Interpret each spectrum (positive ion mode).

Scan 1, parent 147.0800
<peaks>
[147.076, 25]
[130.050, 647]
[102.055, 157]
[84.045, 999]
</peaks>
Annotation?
Unassigned. Elutes at 1.8 min.

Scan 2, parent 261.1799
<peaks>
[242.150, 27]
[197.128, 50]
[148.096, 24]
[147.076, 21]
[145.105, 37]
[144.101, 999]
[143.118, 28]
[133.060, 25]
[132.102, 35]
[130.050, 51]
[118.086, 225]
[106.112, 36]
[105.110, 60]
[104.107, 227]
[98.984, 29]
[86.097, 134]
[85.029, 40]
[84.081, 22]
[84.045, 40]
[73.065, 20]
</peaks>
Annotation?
Ion formula probably C12H25N2O4+. Estimated probability 0.51. Elutes at 1.8 min.
Assigned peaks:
84.045 C4H6NO+
85.029 C4H5O2+
86.097 C5H12N+
104.107 C5H14NO+
118.086 C5H12NO2+
130.050 C5H8NO3+
144.101 C7H14NO2+
197.128 C10H17N2O2+

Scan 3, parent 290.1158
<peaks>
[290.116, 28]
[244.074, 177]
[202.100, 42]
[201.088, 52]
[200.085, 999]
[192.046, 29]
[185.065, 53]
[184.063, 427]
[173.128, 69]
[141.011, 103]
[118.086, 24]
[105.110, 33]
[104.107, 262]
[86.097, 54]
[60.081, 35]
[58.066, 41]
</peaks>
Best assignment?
Losses from the precursor: C2H6O to 244.074. Formula candidates: C11H20N3O4S+, score 0.63. If right, neutral C11H19N3O4S, [M+H]+. If C11H20N3O4S+: main product ions: 244.074 C9H14N3O3S+, 202.100 C8H16N3OS+, 200.085 C8H14N3OS+, 184.063 C5H14NO4S+, 173.128 C8H17N2O2+, 141.011 C5H5N2OS+, 104.107 C5H14NO+, 86.097 C5H12N+, 58.066 C3H8N+. Elutes at 1.8 min.

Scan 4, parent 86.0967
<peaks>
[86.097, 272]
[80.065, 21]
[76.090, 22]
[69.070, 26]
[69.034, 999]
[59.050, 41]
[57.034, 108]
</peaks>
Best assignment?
No confident match or formula. Elutes at 1.8 min.

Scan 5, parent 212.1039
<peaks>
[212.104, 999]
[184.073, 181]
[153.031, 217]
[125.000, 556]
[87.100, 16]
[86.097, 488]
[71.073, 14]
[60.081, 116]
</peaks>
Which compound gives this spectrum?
[M]+ of C7H19NO4P, probably 2-[ethoxy(hydroxy)phosphoryl]oxyethyl-trimethylazanium, CCOP(=O)(O)OCC[N+](C)(C)C. Estimated probability 0.79. Elutes at 1.6 min.
Chance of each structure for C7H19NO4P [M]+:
2-[ethoxy(hydroxy)phosphoryl]oxyethyl-trimethylazanium, CCOP(=O)(O)OCC[N+](C)(C)C, p=79%
none of these, p=21%
Assigned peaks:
60.081 C3H10N+ protonated trimethylamine
86.097 C5H12N+
125.000 C2H6O4P+
153.031 C4H10O4P+ (*CCOP(=O)(O)OCC)
184.073 C5H15NO4P+ phosphocholine head group
212.104 C7H19NO4P+ (precursor)

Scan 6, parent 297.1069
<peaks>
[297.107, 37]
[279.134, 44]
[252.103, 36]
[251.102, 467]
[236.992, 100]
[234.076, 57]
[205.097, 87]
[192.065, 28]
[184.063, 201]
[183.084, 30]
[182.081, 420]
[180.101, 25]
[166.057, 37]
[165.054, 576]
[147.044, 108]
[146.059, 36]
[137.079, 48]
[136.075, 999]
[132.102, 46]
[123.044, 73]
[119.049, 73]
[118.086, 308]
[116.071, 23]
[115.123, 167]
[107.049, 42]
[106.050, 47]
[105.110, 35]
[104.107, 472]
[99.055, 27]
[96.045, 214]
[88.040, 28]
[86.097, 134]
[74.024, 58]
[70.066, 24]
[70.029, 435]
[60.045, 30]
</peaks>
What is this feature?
Tentatively NC(CC(=O)NC(Cc1ccc(O)cc1)C(=O)O)C(=O)O or a related isomer (C13H16N2O6, [M+H]+). Estimated probability 0.51. Elutes at 1.6 min.
Chance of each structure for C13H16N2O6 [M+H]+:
NC(CC(=O)NC(Cc1ccc(O)cc1)C(=O)O)C(=O)O, p=18%
Aspartyltyrosine, NC(CC(=O)O)C(=O)NC(Cc1ccc(O)cc1)C(=O)O, p=13%
none of these, p=69%
Assigned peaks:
70.029 C3H4NO+
74.024 C2H4NO2+
86.097 C5H12N+
96.045 C5H6NO+
106.050 C3H8NO3+
107.049 C7H7O+
118.086 C5H12NO2+
119.049 C8H7O+
123.044 C7H7O2+
136.075 C8H10NO+
147.044 C9H7O2+
165.054 C9H9O3+
182.081 C9H12NO3+
184.063 C11H8N2O+•
205.097 C11H13N2O2+
234.076 C12H12NO4+
251.102 C12H15N2O4+
297.107 C13H17N2O6+ (precursor)

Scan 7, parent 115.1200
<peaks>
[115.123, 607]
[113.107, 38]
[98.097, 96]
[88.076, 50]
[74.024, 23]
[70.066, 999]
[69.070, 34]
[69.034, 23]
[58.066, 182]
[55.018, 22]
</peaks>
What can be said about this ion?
C6H15N2+; most likely C6H14N2 as [M+H]+. No structure assigned. Estimated probability 0.78. Elutes at 1.7 min.
Assigned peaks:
58.066 C3H8N+
70.066 C4H8N+
98.097 C6H12N+
115.123 C6H15N2+ (precursor)

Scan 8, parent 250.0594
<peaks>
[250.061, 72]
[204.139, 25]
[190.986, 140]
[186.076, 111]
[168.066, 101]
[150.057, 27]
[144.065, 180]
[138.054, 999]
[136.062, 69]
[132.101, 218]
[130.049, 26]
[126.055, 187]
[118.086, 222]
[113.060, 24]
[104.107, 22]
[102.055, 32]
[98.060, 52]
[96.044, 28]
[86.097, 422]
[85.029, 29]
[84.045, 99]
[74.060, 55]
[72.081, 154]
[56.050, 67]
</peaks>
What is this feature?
Composition C7H18KNO4P+; not identified further. This ion alone may not settle the call. Elutes at 1.6 min.

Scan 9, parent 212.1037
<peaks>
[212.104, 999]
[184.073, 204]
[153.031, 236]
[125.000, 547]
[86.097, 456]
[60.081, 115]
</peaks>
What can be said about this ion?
[M]+ of C7H19NO4P, probably 2-[ethoxy(hydroxy)phosphoryl]oxyethyl-trimethylazanium, CCOP(=O)(O)OCC[N+](C)(C)C. Estimated probability 0.79. Elutes at 1.8 min.
Chance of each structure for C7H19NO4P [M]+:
2-[ethoxy(hydroxy)phosphoryl]oxyethyl-trimethylazanium, CCOP(=O)(O)OCC[N+](C)(C)C, p=79%
none of these, p=21%
Assigned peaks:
60.081 C3H10N+ protonated trimethylamine
86.097 C5H12N+
125.000 C2H6O4P+
153.031 C4H10O4P+ (*CCOP(=O)(O)OCC)
184.073 C5H15NO4P+ phosphocholine head group
212.104 C7H19NO4P+ (precursor)

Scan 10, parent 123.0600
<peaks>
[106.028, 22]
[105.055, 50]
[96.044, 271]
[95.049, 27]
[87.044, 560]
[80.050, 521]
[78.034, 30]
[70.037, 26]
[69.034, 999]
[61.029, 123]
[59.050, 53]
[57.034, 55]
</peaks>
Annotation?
Fragments with one fitting formula: 59.050 C3H7O+. Elutes at 1.7 min.

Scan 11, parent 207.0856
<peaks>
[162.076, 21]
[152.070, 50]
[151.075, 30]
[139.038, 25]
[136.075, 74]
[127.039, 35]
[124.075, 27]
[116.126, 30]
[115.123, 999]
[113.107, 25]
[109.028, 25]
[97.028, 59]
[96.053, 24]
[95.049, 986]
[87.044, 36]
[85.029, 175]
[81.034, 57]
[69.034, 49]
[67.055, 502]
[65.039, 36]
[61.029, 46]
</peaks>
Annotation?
Ion formula probably C8H15O6+. Estimated probability 0.83. Elutes at 1.7 min.
Chance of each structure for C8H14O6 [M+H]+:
OCC1OCOC2C(CO)OCOC12, p=19%
OCC1OCOC1C1OCOC1CO, p=10%
4,6-O-Ethylidene-alpha-D-glucose, CC1OCC2OC(O)C(O)C(O)C2O1, p=6%
none of these, p=65%
Assigned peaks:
61.029 C2H5O2+
67.055 C5H7+
69.034 C4H5O+
81.034 C5H5O+
85.029 C4H5O2+
95.049 C6H7O+
97.028 C5H5O2+

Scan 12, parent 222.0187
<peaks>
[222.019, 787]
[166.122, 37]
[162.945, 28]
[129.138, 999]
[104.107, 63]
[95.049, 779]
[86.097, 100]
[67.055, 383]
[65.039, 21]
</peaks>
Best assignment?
Ion formula probably C5H13KNO4S+. The call may need more than this one scan. Much of the strong signal is not assigned to this ion. Elutes at 1.6 min.

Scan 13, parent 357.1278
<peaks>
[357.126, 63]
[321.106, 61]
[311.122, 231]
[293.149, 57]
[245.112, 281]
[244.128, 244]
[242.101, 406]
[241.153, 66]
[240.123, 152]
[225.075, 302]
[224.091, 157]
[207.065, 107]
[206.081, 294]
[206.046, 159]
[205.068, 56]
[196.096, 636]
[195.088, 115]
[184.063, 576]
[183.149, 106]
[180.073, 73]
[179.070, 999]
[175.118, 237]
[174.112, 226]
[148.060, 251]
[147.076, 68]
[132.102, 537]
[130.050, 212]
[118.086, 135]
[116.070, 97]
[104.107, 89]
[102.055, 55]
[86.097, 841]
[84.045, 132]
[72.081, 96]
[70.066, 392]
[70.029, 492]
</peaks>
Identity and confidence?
Ion formula probably C15H21N2O8+. Estimated probability 0.77. Elutes at 1.7 min.
Assigned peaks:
70.029 C3H4NO+
70.066 C4H8N+
72.081 C4H10N+
84.045 C4H6NO+
86.097 C5H12N+
102.055 C4H8NO2+
104.107 C5H14NO+
116.070 C5H10NO2+
118.086 C5H12NO2+
130.050 C5H8NO3+
132.102 C6H14NO2+
147.076 C5H11N2O3+
148.060 C5H10NO4+
174.112 C8H16NO3+
179.070 C10H11O3+
184.063 C11H8N2O+•
195.088 C10H13NO3+•
196.096 C10H14NO3+
206.081 C11H12NO3+
207.065 C11H11O4+
224.091 C11H14NO4+
225.075 C11H13O5+
240.123 C12H18NO4+
241.153 C12H21N2O3+
242.101 C11H16NO5+
245.112 C10H17N2O5+
311.122 C14H19N2O6+
357.126 C15H21N2O8+ (precursor)

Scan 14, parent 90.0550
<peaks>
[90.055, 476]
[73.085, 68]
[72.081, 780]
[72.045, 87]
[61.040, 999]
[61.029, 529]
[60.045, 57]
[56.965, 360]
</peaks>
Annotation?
Composition C3H8NO2+; not identified further. A better scan would help confirm this. Much of the strong signal is not assigned to this ion. Elutes at 1.8 min.

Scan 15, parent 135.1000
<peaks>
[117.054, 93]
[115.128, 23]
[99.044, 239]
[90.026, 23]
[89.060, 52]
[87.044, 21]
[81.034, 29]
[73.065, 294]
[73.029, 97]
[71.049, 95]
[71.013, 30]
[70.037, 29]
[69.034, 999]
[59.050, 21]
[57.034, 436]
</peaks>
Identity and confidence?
Fragments with one fitting formula: 89.060 C4H9O2+. Elutes at 1.9 min.

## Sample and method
Organisms in the study include: Bacteria, Fungi
Acquired on: Q Exactive Plus
Preparation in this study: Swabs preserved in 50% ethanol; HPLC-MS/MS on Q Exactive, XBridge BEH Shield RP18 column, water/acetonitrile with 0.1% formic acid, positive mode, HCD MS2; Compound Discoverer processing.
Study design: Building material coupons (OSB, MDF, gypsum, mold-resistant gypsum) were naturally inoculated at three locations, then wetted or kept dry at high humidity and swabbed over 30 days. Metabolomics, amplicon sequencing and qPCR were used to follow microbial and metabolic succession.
Material: building material coupon swab
Setting: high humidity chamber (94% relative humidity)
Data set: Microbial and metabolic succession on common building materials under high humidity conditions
